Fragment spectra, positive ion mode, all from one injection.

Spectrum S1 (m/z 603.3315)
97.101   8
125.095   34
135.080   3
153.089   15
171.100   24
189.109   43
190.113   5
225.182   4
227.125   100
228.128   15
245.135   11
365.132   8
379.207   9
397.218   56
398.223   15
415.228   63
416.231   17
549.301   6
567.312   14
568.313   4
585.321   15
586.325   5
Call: Best ion formula, uncertain: C30H49O12+. The selected precursor is its M+2 isotope peak. Observed at 349 s.

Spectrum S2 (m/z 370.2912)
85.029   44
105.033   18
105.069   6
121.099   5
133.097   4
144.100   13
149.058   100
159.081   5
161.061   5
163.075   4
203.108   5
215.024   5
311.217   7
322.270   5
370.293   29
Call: Composition C21H40NO4+; not identified further. Much of the strong signal is not assigned to this ion. Observed at 359 s.

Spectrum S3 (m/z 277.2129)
93.071   81 C7H9+ (loss of C9H21NaO2)
95.086   47 C7H11+ (loss of C9H19NaO2)
105.041   67
107.085   100
109.063   52
117.068   48
133.100   38
145.096   44
147.115   49
151.112   74
165.134   39
166.143   62
193.170   41
222.207   75
Call: Best ion formula, uncertain: C16H30NaO2+. A better scan would help confirm this. Observed at 359 s.

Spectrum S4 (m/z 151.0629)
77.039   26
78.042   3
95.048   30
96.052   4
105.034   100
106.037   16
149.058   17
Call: Ion C6H7N4O+, likely [M+H]+ of C6H6N4O; structure open. A better scan would help confirm this. Observed at 360 s.

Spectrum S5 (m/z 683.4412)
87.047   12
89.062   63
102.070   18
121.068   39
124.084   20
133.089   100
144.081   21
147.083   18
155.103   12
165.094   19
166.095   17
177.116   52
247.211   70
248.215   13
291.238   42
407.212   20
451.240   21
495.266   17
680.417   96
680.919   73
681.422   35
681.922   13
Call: Best ion formula, uncertain: C35H64NaO11+. A better scan would help confirm this. Observed at 418 s.

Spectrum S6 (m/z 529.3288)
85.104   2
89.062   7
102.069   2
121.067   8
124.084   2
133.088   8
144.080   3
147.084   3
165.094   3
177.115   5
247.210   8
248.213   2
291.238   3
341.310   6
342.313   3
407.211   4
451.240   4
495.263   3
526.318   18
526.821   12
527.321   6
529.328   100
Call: Best ion formula, uncertain: C26H51NaO7P+. Another ion of the same compound would help confirm this. Observed at 423 s.

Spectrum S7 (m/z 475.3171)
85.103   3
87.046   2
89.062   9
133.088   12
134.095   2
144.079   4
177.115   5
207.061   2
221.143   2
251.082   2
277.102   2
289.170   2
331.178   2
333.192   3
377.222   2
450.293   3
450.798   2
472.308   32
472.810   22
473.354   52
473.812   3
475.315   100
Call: Best ion formula, uncertain: C27H43N2O5+. This spectrum alone may not be enough to confirm it. Observed at 436 s.

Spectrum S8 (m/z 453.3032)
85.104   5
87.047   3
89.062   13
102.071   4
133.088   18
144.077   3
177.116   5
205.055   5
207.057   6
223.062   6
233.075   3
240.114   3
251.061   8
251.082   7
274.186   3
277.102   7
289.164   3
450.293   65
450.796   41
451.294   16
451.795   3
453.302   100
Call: Best ion formula, uncertain: C27H42NaO4+. Another ion of the same compound would help confirm this. Much of the strong signal is not assigned to this ion. Observed at 438 s.

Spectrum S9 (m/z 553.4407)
71.089   5
85.104   21
87.047   5
89.062   70
90.066   5
99.119   5
111.120   5
113.135   5 C8H17+
117.093   5 C6H13O2+
127.150   3
133.088   100
134.091   7
177.116   41
183.212   9 C13H27+
184.078   4
221.140   7
271.266   5 C17H35O2+
318.214   5
327.210   5
371.237   5 C15H35N2O8+ (loss of C13H26)
551.364   11
553.448   4 precursor
Call: Best ion formula, uncertain: C28H61N2O8+. Another ion of the same compound would help confirm this. Observed at 441 s.

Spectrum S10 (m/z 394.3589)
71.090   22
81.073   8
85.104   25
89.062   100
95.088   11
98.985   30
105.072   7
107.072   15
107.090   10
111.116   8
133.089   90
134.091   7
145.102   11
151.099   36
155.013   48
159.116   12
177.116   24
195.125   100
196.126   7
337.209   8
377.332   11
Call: Best ion formula, uncertain: C21H48NO5+. Observed at 454 s.

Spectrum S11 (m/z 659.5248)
71.088   4
85.104   6
89.062   54
99.118   3
113.134   6 C8H17+
117.092   5 C6H13O2+
127.150   4 C9H19+
133.088   100
134.091   8
175.101   3
177.115   49
178.118   3
183.213   18 C13H27+
221.141   11
227.241   6
271.268   8
315.295   7
415.255   3
459.289   14
641.494   18
642.500   7
659.524   10 precursor
Call: Best ion formula, uncertain: C39H72NaO6+. Observed at 456 s.

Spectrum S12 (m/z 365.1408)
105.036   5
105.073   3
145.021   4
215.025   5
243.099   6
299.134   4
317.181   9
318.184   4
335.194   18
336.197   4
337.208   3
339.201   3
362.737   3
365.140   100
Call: Best ion formula, uncertain: C20H22NaO5+. A better scan would help confirm this. Observed at 462 s.

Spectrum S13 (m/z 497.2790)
89.062   1
104.109   1
133.088   1 C6H13O3+
184.076   2
251.130   1 C14H19O4+
283.180   1
293.140   1 C14H22NaO5+
295.153   1
303.187   1
339.146   1 C15H24NaO7+ (loss of C9H18O2)
367.141   2 C16H24NaO8+ (loss of C8H18O)
367.214   2
385.153   1
395.211   4 C21H31O7+ (loss of C3H11NaO2)
396.215   1
423.207   2
441.215   15 C20H34NaO9+ (loss of C4H8)
442.218   3
494.563   1
495.350   2
495.583   1
497.279   100 precursor
Call: Best ion formula, uncertain: C24H42NaO9+. A better scan would help confirm this. Observed at 463 s.

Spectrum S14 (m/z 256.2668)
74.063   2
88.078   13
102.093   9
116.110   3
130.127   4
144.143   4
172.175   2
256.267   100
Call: Best ion formula, uncertain: C16H34NO+. A better scan would help confirm this. Observed at 467 s.

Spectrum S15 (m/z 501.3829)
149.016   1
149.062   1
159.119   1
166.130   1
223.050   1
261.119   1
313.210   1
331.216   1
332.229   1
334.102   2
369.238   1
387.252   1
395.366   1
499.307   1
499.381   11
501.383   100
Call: Best ion formula, uncertain: C26H54NaO7+. Another ion of the same compound would help confirm this. Observed at 469 s.

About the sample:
Source: Homo sapiens
Instrument: maXis
Study design: Untargeted metabolomics of late preterm infants sampled at three body sites: skin, oral cavity and stool. The design compares the metabolite profiles of the body sites, with solvent and swab blanks and standard mixes as controls.
Preparation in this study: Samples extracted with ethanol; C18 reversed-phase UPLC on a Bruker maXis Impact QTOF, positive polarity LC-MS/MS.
Clinical group: healthy late preterm infant
Method: C18 RP-UPLC maXis Impact positive mode
Material: feces
